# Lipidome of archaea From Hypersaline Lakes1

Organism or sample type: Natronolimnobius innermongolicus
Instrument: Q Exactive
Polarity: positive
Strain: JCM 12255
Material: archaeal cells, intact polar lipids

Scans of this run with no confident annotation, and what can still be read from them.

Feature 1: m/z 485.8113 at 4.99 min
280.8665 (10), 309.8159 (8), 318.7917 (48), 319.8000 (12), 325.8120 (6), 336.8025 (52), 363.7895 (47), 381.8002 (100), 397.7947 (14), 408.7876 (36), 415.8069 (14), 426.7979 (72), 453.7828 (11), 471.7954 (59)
Reads as inorganic or metal-containing ion.

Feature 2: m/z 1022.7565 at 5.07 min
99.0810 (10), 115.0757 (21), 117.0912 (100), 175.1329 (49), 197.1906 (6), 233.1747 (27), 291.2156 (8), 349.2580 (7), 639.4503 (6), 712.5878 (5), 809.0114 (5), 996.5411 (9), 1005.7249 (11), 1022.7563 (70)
Fragments with one fitting formula: 117.0912 C6H13O2+, 115.0757 C6H11O2+, 99.0810 C6H11O+.

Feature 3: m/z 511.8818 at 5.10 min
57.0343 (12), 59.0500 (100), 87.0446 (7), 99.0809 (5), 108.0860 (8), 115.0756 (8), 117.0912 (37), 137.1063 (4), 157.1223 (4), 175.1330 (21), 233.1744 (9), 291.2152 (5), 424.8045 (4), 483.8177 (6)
Fragments with one fitting formula: 117.0912 C6H13O2+, 115.0756 C6H11O2+, 87.0446 C4H7O2+, 59.0500 C3H7O+, 57.0343 C3H5O+.

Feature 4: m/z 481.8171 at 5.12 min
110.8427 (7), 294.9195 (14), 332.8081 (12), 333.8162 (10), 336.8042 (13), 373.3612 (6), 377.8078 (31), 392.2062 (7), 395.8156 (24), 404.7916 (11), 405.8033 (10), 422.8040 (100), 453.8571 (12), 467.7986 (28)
Reads as inorganic or metal-containing ion.

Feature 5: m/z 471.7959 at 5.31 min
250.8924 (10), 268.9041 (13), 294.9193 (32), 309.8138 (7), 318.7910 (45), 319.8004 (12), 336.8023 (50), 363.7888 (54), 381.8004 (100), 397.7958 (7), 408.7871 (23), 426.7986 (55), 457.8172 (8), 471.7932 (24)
Reads as inorganic or metal-containing ion.

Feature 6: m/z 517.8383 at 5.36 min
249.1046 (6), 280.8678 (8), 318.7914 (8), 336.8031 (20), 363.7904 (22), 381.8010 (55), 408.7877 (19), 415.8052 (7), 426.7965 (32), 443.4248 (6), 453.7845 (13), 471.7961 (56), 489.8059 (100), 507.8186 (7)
Reads as inorganic or metal-containing ion.

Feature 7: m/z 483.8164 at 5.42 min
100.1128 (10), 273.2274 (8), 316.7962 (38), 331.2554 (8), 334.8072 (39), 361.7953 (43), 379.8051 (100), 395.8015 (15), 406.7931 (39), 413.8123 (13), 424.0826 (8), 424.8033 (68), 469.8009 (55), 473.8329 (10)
Reads as inorganic or metal-containing ion.

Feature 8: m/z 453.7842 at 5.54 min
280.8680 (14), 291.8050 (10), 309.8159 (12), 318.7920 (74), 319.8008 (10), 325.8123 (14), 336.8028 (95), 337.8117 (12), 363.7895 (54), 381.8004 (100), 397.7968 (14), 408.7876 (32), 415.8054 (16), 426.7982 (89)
Reads as inorganic or metal-containing ion.

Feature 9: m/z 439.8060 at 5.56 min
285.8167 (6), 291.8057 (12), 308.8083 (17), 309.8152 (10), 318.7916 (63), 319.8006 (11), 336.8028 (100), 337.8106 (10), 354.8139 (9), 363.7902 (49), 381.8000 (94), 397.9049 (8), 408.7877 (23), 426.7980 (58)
Reads as inorganic or metal-containing ion.

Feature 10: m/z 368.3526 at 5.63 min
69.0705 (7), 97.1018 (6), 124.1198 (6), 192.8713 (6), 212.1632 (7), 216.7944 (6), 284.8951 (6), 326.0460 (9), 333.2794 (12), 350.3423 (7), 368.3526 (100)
Tentative composition C23H46NO2+.

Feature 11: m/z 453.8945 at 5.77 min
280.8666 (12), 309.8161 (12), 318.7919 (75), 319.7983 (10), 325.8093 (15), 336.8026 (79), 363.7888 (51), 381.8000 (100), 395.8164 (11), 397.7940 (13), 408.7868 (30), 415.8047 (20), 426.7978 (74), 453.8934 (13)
Reads as inorganic or metal-containing ion.

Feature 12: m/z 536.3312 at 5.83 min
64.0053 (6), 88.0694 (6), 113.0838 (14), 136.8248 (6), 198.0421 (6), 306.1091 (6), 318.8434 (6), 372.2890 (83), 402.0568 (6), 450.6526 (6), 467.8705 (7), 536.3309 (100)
Formula candidates: C24H52NNaO8P+, score 0.39.

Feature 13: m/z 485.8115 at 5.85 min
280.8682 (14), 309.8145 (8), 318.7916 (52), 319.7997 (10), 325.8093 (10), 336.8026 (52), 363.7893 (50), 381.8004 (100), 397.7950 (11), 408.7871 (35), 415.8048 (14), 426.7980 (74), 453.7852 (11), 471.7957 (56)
Reads as inorganic or metal-containing ion.

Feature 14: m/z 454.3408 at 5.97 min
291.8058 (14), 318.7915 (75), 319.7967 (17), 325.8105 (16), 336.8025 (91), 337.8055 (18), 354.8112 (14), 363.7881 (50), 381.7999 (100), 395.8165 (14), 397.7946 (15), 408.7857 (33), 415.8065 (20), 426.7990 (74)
Unknown.

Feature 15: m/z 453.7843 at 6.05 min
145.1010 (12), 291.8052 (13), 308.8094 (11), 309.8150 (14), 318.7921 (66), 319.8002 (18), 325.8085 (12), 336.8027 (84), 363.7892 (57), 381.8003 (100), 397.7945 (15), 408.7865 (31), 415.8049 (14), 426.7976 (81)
Reads as inorganic or metal-containing ion.

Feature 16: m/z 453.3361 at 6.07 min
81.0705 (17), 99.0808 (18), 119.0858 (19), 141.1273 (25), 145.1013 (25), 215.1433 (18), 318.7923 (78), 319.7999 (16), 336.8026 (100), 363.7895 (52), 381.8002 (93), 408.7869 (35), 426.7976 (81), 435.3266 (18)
Precursor loses H2O to 435.3266. Fragments with one fitting formula: 119.0858 C9H11+, 99.0808 C6H11O+, 81.0705 C6H9+.

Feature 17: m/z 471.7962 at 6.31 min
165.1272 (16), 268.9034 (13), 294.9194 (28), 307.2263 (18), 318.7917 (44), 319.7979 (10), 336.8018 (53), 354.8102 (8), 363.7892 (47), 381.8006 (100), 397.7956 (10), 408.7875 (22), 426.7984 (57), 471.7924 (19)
Reads as inorganic or metal-containing ion.

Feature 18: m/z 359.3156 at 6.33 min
57.0708 (31, C4H9+), 71.0863 (44, C5H11+), 81.0706 (17, C6H9+), 83.0859 (12, C6H11+), 85.1018 (22, C6H13+), 95.0861 (25, C7H11+), 97.1017 (20, C7H13+), 109.1017 (20, C8H13+), 111.1172 (10, C8H15+), 123.1171 (16, C9H15+), 132.0548 (7), 267.2688 (38, C18H35O+), 285.2801 (10, C18H37O2+), 341.3040 (100)
Likely the lipid MG 18:0 (C21H42O4, [M+H]+).

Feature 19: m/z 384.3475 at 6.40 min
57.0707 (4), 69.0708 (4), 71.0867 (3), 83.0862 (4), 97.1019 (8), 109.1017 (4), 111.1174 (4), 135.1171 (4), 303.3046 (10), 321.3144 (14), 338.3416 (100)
Ion formula C23H46NO3+; adduct and structure open.

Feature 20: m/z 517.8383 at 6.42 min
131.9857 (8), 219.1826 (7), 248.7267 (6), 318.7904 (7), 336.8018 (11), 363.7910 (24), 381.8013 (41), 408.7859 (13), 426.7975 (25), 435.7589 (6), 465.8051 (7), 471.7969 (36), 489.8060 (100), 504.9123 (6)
Reads as inorganic or metal-containing ion.

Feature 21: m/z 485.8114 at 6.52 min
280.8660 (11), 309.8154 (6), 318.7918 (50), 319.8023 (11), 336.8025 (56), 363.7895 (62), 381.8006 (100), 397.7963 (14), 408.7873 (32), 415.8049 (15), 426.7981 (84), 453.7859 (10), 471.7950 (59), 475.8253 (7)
Reads as inorganic or metal-containing ion.

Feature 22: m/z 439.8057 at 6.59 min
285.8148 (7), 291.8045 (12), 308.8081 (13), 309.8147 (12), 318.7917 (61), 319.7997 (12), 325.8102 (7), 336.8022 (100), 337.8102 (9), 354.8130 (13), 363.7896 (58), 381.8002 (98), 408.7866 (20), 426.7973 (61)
Reads as inorganic or metal-containing ion.

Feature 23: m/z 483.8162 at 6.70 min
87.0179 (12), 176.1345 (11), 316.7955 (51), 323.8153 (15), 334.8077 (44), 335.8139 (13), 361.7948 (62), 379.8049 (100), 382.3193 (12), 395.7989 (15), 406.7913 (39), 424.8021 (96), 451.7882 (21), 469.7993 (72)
Reads as inorganic or metal-containing ion.

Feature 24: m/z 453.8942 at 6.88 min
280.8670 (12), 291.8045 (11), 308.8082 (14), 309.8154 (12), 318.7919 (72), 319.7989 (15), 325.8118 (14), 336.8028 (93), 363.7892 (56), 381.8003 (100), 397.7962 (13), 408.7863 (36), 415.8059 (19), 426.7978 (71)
Reads as inorganic or metal-containing ion.

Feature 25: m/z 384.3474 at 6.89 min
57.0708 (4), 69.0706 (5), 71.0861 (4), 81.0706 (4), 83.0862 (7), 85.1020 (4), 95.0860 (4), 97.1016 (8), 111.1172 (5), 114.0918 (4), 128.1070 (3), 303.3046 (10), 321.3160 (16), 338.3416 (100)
Ion formula C23H46NO3+; adduct and structure open.

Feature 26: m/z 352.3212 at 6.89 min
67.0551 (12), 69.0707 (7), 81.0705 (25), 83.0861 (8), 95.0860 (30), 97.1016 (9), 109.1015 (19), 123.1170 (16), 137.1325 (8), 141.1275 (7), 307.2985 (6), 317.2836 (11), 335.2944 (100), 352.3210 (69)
Ion formula C22H42NO2+; adduct and structure open.

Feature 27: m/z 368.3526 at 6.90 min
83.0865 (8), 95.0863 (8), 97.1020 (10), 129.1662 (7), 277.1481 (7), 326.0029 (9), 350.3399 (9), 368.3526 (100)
Ion formula C23H46NO2+; adduct and structure open.

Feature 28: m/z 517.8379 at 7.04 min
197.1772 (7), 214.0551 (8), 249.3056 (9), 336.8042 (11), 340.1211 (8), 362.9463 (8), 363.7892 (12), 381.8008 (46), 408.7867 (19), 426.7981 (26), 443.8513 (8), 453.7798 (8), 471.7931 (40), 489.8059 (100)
Reads as inorganic or metal-containing ion.

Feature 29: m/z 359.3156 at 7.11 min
57.0708 (38, C4H9+), 71.0864 (37, C5H11+), 81.0706 (17, C6H9+), 83.0862 (13, C6H11+), 85.1018 (35, C6H13+), 95.0862 (36, C7H11+), 97.1018 (17, C7H13+), 109.1017 (17, C8H13+), 111.1168 (10, C8H15+), 123.1171 (14, C9H15+), 267.2680 (37), 285.2805 (12, C18H37O2+), 341.2671 (9), 341.3049 (100)
Likely the lipid MG 18:0 (C21H42O4, [M+H]+).
